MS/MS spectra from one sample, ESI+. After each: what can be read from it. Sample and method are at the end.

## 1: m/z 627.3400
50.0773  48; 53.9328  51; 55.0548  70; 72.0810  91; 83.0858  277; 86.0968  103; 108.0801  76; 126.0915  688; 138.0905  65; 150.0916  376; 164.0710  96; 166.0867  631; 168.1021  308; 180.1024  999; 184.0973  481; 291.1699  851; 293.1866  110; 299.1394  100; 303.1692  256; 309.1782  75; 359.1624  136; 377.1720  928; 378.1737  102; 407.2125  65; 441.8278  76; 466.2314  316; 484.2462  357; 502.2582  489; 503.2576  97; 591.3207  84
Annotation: Ion C33H47N4O8+, likely [M+H]+ of C33H46N4O8; structure open. Class: Tetrapyrroles and derivatives. (p = 0.77). Retention time: 218 s.

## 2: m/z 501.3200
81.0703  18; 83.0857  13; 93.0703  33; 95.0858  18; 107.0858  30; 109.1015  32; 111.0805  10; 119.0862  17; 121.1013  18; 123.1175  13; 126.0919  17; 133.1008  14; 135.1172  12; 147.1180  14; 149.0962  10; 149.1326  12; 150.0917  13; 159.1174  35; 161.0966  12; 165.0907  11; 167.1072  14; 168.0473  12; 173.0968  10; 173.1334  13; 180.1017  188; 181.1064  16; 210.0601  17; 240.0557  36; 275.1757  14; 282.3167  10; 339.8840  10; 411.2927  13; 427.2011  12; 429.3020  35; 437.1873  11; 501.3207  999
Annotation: Tentative composition C30H45O6+. A better scan would help confirm this. Retention time: 225 s.

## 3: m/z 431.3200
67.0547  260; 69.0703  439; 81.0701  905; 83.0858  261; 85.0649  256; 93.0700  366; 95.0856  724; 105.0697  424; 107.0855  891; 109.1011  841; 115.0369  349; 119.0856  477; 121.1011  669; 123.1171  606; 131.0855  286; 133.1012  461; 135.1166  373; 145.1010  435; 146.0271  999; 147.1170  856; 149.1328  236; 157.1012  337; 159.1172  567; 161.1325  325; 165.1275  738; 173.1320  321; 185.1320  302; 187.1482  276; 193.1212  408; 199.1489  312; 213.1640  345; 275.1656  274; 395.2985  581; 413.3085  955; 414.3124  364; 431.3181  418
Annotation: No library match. No confident formula. Mass differences fit H2O to 413.3085, 2 H2O to 395.2985. Low-mass fragments fit 159.1172 C12H15+, 147.1170 C11H15+, 123.1171 C9H15+, 121.1011 C9H13+, 109.1011 C8H13+, 107.0855 C8H11+, 95.0856 C7H11+, 81.0701 C6H9+. Retention time: 227 s.

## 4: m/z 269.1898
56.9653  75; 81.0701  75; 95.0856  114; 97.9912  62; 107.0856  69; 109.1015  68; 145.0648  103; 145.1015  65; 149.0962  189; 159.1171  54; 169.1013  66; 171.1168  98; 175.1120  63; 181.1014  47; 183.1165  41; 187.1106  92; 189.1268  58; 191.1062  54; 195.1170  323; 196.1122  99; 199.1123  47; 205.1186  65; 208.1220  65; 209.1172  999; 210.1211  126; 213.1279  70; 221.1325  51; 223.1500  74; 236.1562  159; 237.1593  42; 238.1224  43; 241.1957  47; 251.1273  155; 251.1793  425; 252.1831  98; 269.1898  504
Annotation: Peaks explained: 251.1793 C19H23+, 195.1170 C15H15+, 149.0962 C10H13O+, 95.0856 C7H11+. Tentative composition C19H25O+. (p = 0.54). Retention time: 228 s.

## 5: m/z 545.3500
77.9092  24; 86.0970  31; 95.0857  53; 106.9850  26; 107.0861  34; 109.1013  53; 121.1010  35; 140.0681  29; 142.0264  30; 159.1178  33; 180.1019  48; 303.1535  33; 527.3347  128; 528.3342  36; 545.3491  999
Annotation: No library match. No confident formula. Low-mass fragments fit 159.1178 C12H15+, 121.1010 C9H13+, 109.1013 C8H13+, 107.0861 C8H11+, 95.0857 C7H11+, 86.0970 C5H12N+. Possible markers: 86.0970 (leucine or isoleucine immonium). Retention time: 243 s.

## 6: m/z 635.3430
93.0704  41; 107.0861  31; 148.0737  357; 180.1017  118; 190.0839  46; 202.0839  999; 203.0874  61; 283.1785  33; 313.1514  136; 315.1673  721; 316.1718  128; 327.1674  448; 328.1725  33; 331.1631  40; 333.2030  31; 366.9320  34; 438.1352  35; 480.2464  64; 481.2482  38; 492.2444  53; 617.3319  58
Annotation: Tentative composition C33H48N4NaO7+. (p = 0.69). Retention time: 244 s.

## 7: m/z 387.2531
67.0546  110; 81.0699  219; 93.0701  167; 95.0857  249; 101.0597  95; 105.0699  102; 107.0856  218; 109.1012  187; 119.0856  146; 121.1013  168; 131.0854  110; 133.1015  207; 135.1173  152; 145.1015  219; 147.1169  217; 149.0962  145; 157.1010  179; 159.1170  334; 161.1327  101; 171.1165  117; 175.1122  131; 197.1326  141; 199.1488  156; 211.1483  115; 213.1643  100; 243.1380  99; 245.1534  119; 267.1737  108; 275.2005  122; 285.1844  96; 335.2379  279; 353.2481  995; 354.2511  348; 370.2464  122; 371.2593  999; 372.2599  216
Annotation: Fragments: 159.1170 C12H15+, 95.0857 C7H11+. Tentative composition C24H35O4+. Class: Steroids and steroid derivatives. (p = 0.76). Retention time: 246 s.

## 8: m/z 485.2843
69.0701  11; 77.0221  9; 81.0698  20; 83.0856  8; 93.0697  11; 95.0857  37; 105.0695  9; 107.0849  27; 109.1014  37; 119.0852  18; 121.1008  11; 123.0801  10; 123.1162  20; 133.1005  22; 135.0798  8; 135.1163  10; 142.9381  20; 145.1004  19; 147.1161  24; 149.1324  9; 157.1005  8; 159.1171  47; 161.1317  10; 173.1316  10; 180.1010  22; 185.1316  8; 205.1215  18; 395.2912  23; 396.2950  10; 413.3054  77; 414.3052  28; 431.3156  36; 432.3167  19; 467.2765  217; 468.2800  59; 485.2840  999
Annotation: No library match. No confident formula. Mass differences fit H2O to 467.2765. Low-mass fragments fit 159.1171 C12H15+, 119.0852 C9H11+, 109.1014 C8H13+, 95.0857 C7H11+, 81.0698 C6H9+. Retention time: 247 s.

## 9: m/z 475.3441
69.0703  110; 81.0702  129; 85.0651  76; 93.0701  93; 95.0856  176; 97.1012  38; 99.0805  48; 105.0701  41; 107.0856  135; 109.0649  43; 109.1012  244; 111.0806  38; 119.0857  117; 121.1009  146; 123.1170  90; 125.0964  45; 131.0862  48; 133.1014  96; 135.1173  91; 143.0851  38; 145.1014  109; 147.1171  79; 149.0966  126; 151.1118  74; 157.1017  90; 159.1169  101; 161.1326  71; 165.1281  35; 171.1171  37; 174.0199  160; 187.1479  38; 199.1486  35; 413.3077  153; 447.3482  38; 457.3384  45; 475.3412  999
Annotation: Ion C29H47O5+, likely [M+H]+ of C29H46O5; structure open. A better scan would help confirm this. (p = 0.71). Retention time: 252 s.
Possible structures for C29H46O5 [M+H]+ (probability): 16-Desacetylfusidic acid, CC(C)=CCCC(C(=O)O)=C1C(O)CC2(C)C1CC(O)C1C3(C)CCC(O)C(C)C3CCC12C: 0.15; not listed: 0.85

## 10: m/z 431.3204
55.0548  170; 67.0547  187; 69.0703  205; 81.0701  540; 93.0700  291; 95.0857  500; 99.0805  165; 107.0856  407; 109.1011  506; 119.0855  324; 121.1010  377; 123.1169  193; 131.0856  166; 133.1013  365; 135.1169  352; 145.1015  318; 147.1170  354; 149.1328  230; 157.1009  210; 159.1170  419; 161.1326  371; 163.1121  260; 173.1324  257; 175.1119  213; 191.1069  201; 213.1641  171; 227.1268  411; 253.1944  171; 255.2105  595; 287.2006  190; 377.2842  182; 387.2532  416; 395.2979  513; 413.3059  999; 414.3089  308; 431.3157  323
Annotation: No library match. Ranked ion formulas (unconfirmed): C24H47O4S+ 0.13. Mass differences fit 2 H2O to 395.2979. Low-mass fragments fit 161.1326 C12H17+, 159.1170 C12H15+, 133.1013 C10H13+, 121.1010 C9H13+, 109.1011 C8H13+, 107.0856 C8H11+, 95.0857 C7H11+, 81.0701 C6H9+. Retention time: 253 s.

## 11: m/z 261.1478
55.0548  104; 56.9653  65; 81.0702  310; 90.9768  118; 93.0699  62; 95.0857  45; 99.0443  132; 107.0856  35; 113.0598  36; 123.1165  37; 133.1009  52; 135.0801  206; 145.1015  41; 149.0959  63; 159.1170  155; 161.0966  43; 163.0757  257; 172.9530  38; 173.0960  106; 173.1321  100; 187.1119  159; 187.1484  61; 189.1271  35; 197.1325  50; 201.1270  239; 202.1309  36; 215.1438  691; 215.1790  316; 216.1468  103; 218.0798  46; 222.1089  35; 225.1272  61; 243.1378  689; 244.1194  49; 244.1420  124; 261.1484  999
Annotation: Ion C16H21O3+, likely [M+H]+ of C16H20O3; structure open. (p = 0.82). Retention time: 253 s.
Possible structures for C16H20O3 [M+H]+ (probability): CC(C=Cc1c(C)cc(O)c(C)c1C)=CCC(=O)O: 0.09; CC1=CC(=O)C2=C(C)CCC3C(C)C(=O)OC3(C)C12: 0.06; not listed: 0.85

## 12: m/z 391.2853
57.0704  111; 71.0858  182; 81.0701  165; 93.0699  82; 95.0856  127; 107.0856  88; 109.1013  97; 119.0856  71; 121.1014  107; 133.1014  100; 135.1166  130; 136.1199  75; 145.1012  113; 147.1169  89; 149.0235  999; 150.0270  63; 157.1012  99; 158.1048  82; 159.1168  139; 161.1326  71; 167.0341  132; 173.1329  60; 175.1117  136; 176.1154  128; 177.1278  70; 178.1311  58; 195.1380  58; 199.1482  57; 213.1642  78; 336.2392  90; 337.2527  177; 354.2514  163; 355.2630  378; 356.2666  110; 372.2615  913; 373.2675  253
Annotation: Ion C24H39O4+, likely [M+H]+ of C24H38O4; structure open. Class: Steroids and steroid derivatives. (p = 0.83). Retention time: 253 s.
Possible structures for C24H38O4 [M+H]+ (probability): CC(CCC(=O)O)C1CCC2C3CC(=O)C4CC(O)CCC4(C)C3CCC12C: 0.18; 3beta,7beta-Dihydroxychol-5-en-24-oic Acid, CC(CCC(=O)O)C1CCC2C3C(O)C=C4CC(O)CCC4(C)C3CCC12C: 0.14; 3alpha,12beta-Dihydroxy-5beta-chol-9(11)-en-24-oic Acid, CC(CCC(=O)O)C1CCC2C3CCC4CC(O)CCC4(C)C3=CC(O)C12C: 0.07; 3beta-Hydroxy-11-oxo-5beta-cholan-24-oic Acid, CC(CCC(=O)O)C1CCC2C3CCC4CC(O)CCC4(C)C3C(=O)CC12C: 0.05; 1alpha-Hydroxy-3-oxo-5beta-cholan-24-oic Acid, CC(CCC(=O)O)C1CCC2C3CCC4CC(=O)CC(O)C4(C)C3CCC12C: 0.04; not listed: 0.52

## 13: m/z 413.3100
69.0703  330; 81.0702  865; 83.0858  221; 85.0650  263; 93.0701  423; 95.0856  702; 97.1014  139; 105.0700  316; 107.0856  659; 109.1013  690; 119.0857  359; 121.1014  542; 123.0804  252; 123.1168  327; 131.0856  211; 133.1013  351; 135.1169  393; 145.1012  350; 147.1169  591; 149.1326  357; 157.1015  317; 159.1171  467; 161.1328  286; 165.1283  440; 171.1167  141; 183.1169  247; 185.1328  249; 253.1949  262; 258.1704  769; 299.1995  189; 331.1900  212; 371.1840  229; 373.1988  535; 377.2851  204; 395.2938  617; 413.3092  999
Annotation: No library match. No confident formula. Low-mass fragments fit 165.1283 C11H17O+, 159.1171 C12H15+, 147.1169 C11H15+, 121.1014 C9H13+, 109.1013 C8H13+, 107.0856 C8H11+, 95.0856 C7H11+, 81.0702 C6H9+. Retention time: 254 s.

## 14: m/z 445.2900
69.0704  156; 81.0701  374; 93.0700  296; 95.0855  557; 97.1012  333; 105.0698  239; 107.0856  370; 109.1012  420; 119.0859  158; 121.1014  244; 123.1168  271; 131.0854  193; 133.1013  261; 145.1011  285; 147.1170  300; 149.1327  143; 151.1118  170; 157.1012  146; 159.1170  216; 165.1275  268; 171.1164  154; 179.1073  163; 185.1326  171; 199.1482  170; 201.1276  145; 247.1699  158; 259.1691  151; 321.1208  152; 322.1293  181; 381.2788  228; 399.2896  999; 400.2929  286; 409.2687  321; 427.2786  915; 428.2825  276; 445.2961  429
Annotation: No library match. No confident formula. Mass differences fit H2O to 427.2786, 2 H2O to 409.2687. Low-mass fragments fit 147.1170 C11H15+, 145.1011 C11H13+, 109.1012 C8H13+, 107.0856 C8H11+, 97.1012 C7H13+, 95.0855 C7H11+, 93.0700 C7H9+, 81.0701 C6H9+. Retention time: 257 s.

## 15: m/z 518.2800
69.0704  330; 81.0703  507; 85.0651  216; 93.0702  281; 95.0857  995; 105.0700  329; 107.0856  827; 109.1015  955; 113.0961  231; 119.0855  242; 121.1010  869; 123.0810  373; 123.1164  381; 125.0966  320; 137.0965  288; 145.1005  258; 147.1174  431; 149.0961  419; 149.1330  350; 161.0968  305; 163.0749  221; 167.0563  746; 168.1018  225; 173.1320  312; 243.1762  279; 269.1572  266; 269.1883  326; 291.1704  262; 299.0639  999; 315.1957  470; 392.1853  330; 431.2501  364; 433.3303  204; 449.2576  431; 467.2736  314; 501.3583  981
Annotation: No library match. No confident formula. Low-mass fragments fit 147.1174 C11H15+, 123.1164 C9H15+, 123.0810 C8H11O+, 121.1010 C9H13+, 109.1015 C8H13+, 107.0856 C8H11+, 95.0857 C7H11+, 81.0703 C6H9+. Retention time: 262 s.

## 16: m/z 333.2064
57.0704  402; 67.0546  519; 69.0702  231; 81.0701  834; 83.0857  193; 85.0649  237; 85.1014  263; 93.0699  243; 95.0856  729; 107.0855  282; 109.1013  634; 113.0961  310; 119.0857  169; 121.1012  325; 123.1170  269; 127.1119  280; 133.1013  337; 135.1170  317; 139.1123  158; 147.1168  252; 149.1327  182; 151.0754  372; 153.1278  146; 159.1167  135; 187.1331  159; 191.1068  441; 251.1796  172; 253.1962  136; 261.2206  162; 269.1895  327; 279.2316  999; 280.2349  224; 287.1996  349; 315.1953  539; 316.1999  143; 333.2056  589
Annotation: The ion is C20H29O4+. A better scan would help confirm this. (p = 0.98). Retention time: 265 s.

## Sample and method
Species: Rattus norvegicus
MS platform: Q Exactive
Run details: material: feces
Title: ONR RatStudy
Repository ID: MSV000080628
